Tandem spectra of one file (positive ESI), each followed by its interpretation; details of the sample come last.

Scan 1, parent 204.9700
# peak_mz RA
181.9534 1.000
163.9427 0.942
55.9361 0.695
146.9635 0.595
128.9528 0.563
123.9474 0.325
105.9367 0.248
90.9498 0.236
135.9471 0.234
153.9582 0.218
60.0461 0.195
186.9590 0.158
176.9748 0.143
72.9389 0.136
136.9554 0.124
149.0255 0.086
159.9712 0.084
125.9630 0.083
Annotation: Reads as inorganic or metal-containing ion. Retention 17.8 min.

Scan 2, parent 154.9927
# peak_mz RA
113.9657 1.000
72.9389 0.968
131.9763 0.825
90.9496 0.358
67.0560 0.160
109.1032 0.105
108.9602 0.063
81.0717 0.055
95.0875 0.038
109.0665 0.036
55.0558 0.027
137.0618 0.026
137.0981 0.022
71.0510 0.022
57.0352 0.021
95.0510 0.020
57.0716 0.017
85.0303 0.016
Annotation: Reads as inorganic or metal-containing ion. Retention 17.8 min.

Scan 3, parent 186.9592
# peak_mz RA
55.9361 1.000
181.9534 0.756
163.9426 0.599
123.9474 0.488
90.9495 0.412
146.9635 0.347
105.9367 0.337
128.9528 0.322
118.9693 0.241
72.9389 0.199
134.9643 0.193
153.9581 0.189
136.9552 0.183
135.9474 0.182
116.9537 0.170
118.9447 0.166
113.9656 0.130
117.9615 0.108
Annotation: Reads as inorganic or metal-containing ion. Retention 17.8 min.

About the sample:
Sample origin: Homo sapiens
Study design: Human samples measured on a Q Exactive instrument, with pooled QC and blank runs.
Sample: method: Q Exactive
Data set: data grenoble-08-06-2020-blabla
